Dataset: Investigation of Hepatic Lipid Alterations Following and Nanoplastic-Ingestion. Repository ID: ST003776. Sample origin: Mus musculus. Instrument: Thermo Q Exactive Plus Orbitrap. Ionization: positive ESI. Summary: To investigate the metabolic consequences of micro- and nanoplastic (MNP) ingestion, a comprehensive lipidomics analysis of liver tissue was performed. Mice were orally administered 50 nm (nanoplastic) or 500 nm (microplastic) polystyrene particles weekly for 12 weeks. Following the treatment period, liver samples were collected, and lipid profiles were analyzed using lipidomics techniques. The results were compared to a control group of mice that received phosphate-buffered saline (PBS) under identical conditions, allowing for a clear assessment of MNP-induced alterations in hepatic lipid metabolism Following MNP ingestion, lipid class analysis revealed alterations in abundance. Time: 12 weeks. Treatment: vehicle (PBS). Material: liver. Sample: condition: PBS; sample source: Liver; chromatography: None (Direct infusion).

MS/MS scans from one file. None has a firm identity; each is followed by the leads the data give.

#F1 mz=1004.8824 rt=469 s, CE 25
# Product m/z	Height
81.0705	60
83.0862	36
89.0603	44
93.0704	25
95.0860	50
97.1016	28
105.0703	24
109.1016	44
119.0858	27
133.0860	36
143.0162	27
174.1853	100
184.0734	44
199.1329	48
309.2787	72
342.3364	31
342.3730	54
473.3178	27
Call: By mass alone: 109.1016 C8H13+, 105.0703 C8H9+, 97.1016 C7H13+, 95.0860 C7H11+, 93.0704 C7H9+, 89.0603 C4H9O2+, 83.0862 C6H11+, 81.0705 C6H9+. Often a marker: 89.0603 (polyethylene glycol unit); isomers are possible.

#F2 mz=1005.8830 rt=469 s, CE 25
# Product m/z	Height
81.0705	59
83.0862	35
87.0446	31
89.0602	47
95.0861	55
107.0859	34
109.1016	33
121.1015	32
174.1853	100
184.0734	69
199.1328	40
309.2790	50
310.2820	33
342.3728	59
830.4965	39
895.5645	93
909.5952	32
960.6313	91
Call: By mass alone: 109.1016 C8H13+, 107.0859 C8H11+, 95.0861 C7H11+, 89.0602 C4H9O2+, 87.0446 C4H7O2+, 83.0862 C6H11+, 81.0705 C6H9+. Often a marker: 89.0602 (polyethylene glycol unit); isomers are possible.

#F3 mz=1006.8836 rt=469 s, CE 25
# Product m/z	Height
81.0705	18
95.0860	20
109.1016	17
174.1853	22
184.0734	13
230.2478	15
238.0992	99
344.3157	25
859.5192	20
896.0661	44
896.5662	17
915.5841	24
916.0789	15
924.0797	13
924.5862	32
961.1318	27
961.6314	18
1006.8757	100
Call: By mass alone: 109.1016 C8H13+, 95.0860 C7H11+, 81.0705 C6H9+.

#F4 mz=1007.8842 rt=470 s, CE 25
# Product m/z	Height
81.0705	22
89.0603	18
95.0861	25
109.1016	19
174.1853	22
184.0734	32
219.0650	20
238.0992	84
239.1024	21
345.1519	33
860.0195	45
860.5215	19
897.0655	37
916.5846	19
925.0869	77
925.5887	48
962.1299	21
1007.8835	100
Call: By mass alone: 109.1016 C8H13+, 95.0861 C7H11+, 89.0603 C4H9O2+, 81.0705 C6H9+. Often a marker: 89.0603 (polyethylene glycol unit); isomers are possible.

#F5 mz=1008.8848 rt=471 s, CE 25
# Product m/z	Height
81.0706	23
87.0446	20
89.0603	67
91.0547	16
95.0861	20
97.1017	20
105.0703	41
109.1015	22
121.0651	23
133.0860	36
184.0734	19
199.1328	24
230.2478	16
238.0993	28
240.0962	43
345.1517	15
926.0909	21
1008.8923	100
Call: By mass alone: 109.1015 C8H13+, 105.0703 C8H9+, 97.1017 C7H13+, 95.0861 C7H11+, 91.0547 C7H7+, 89.0603 C4H9O2+, 87.0446 C4H7O2+, 81.0706 C6H9+. Often a marker: 91.0547 (benzyl or tropylium), 89.0603 (polyethylene glycol unit); isomers are possible.

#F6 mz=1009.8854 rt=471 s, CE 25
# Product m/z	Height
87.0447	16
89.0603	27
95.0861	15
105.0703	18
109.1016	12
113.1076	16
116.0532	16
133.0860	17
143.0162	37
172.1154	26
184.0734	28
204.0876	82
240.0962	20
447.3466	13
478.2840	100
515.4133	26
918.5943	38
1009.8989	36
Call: By mass alone: 113.1076 C6H13N2+, 109.1016 C8H13+, 105.0703 C8H9+, 95.0861 C7H11+, 89.0603 C4H9O2+, 87.0447 C4H7O2+. Often a marker: 89.0603 (polyethylene glycol unit); isomers are possible.

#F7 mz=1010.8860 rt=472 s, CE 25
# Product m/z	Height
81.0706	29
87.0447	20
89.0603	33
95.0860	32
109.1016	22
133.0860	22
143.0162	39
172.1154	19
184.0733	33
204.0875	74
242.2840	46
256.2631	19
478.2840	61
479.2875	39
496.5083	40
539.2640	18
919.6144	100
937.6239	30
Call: By mass alone: 109.1016 C8H13+, 95.0860 C7H11+, 89.0603 C4H9O2+, 87.0447 C4H7O2+, 81.0706 C6H9+. Often a marker: 89.0603 (polyethylene glycol unit); isomers are possible.

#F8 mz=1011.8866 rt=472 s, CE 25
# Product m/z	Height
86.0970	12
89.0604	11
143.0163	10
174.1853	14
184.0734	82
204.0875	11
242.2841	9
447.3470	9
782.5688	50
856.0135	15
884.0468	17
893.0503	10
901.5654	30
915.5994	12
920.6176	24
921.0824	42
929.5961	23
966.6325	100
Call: By mass alone: 89.0604 C4H9O2+, 86.0970 C5H12N+.
